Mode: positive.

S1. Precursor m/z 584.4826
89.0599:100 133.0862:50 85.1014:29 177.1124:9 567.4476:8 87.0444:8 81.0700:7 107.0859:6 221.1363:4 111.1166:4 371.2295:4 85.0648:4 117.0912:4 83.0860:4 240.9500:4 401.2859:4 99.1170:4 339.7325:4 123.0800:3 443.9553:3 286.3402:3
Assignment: Low-mass fragments fit 89.0599 C4H9O2+, 87.0444 C4H7O2+, 85.1014 C6H13+. Often a marker: 89.0599 (polyethylene glycol unit); isomers are possible. Observed at 6.8 min.

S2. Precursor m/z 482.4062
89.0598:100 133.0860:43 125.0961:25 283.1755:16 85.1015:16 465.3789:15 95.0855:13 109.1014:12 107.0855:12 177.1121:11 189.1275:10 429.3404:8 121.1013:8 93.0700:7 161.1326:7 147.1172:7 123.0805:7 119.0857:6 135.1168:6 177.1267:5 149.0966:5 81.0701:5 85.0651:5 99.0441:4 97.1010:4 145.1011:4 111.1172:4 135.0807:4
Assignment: Mass differences fit NH3 to 465.3789. C25H56NO7+; most likely C25H52O7 as [M+NH4]+. No structure assigned. Likely class: Organooxygen compounds. A better scan would help confirm this. Observed at 6.8 min.
Ranked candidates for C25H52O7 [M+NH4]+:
  CCCCCCCCCCCCCOCCOCCOCCOCCOCCOCCO: 0.30
  CC(C)CCCCCCCCCCOCCOCCOCCOCCOCCOCCO: 0.10
  other: 0.60

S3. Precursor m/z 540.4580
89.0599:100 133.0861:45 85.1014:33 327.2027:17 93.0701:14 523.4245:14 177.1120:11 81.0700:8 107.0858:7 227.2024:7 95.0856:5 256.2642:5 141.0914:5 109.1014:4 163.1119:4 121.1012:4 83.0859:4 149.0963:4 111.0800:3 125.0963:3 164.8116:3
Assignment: Low-mass fragments fit 93.0701 C7H9+, 89.0599 C4H9O2+, 85.1014 C6H13+. Often a marker: 89.0599 (polyethylene glycol unit); isomers are possible. Observed at 6.8 min.

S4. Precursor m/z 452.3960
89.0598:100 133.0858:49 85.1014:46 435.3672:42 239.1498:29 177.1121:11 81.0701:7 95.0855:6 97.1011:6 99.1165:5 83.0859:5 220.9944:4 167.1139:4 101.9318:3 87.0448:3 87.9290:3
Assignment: Assigned ions: 435.3672 C24H51O6+, 239.1498 C10H23O6+, 85.1014 C6H13+. Tentatively CCCCCCCCCCCCCCOCCOCCOCCOCCOCCO or a related isomer (C24H50O6, [M+NH4]+). Likely class: Organooxygen compounds. Observed at 6.8 min.
Ranked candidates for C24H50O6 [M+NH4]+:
  CCCCCCCCCCCCCCOCCOCCOCCOCCOCCO: 0.53
  other: 0.47

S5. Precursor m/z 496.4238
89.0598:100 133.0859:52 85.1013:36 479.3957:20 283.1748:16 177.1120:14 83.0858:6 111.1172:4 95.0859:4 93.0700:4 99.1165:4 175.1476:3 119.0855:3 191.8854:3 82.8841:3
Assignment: Low-mass fragments fit 89.0598 C4H9O2+, 85.1013 C6H13+, 83.0858 C6H11+. Often a marker: 89.0598 (polyethylene glycol unit); isomers are possible. Observed at 6.8 min.

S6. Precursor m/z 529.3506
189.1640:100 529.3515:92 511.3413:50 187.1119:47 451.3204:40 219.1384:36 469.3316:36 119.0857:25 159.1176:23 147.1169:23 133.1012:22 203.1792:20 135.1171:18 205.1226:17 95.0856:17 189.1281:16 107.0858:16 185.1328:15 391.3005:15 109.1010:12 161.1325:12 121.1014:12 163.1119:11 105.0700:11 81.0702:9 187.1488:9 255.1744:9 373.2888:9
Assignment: Mass differences fit H2O to 511.3413. Best ion formula, uncertain: C30H50NaO6+. A better scan would help confirm this. Observed at 6.9 min.

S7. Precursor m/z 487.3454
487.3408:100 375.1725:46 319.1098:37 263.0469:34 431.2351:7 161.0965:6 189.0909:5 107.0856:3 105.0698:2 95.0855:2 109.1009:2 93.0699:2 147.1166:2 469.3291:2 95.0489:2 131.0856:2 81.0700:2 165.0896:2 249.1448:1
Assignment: Best ion formula, uncertain: C26H48NO7+. What was isolated is the M+1 isotope of that ion. Observed at 6.9 min.

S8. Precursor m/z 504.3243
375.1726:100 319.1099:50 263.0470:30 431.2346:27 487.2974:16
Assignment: Mass differences fit NH3 to 487.2974. Tentatively CC(C)(C)c1cc2c(c(C(C)(C)C)c1)OP(=O)(O)Oc1c(cc(C(C)(C)C)cc1C(C)(C)C)C2 (C29H43O4P, [M+NH4]+). Observed at 6.9 min.
Ranked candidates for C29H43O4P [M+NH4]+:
  CC(C)(C)c1cc2c(c(C(C)(C)C)c1)OP(=O)(O)Oc1c(cc(C(C)(C)C)cc1C(C)(C)C)C2: 0.63
  other: 0.37

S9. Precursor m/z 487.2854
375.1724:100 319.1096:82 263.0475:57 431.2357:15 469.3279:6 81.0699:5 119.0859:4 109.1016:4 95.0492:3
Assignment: Low-mass fragments fit 81.0699 C6H9+. Formula candidates: C33H35N4+ (80% of fragment height). Observed at 6.9 min.

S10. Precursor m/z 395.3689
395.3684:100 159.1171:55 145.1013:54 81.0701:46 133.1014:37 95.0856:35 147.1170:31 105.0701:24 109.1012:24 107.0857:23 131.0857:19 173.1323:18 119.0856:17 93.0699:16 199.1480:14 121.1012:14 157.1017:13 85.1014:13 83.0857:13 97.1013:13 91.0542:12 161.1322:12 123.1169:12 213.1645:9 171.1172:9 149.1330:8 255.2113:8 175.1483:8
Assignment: Best ion formula, uncertain: C29H47+. Likely class: Steroids and steroid derivatives. Observed at 7.0 min.
Ranked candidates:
  Ikshusterol, CCC(CCC(C)C1CCC2C3C(O)C=C4CC(O)CCC4(C)C3CCC12C)C(C)C as [M+H-2H2O]+: 0.19
  Stigmast-4-ene-3,6-diol, CCC(CCC(C)C1CCC2C3CC(O)C4=CC(O)CCC4(C)C3CCC12C)C(C)C as [M+H-2H2O]+: 0.04
  CCC(CCC(C)C1CCC2C3C=CC4=CC=CCC4(C)C3CCC12C)C(C)C as [M+H]+: 0.04
  other: 0.73

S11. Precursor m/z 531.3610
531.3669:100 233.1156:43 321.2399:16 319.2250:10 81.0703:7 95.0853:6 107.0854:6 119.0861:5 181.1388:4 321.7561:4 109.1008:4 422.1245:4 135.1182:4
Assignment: Low-mass fragments fit 107.0854 C8H11+, 95.0853 C7H11+, 81.0703 C6H9+. Observed at 7.0 min.

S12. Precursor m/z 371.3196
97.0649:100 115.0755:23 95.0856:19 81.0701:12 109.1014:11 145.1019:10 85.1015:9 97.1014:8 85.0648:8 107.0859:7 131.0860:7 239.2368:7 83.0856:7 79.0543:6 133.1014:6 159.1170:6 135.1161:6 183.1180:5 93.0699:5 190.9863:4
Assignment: Low-mass fragments fit 115.0755 C6H11O2+, 97.0649 C6H9O+, 95.0856 C7H11+. Observed at 7.1 min.

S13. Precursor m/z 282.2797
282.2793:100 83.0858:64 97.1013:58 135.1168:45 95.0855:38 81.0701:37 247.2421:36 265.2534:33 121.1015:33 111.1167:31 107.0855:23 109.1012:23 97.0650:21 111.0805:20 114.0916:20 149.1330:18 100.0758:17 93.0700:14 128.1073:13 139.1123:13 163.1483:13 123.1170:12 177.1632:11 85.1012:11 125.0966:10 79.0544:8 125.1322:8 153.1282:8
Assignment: Mass differences fit NH3 to 265.2534, H2O + NH3 to 247.2421. Fragment formulas: 135.1168 C10H15+, 97.1013 C7H13+, 95.0855 C7H11+, 83.0858 C6H11+. A weak lead: FA 18:1 amide, C18H35NO, [M+H]+. Observed at 7.2 min.

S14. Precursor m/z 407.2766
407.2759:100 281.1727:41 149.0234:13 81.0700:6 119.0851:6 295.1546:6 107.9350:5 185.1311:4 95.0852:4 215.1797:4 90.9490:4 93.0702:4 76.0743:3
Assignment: Best ion formula, uncertain: C22H40NaO5+. This ion alone may not settle the call. Observed at 7.2 min.

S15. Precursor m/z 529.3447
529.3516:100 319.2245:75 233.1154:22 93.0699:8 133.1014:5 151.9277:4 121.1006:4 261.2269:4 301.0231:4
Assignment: Low-mass fragments fit 93.0699 C7H9+. Observed at 7.3 min.

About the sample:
Species named by the depositors: Homo sapiens
Mass spectrometer: Q Exactive
This injection: setting: house; material: surface swab; extract: ethanol
Study: Homechem LCMS data
Tags: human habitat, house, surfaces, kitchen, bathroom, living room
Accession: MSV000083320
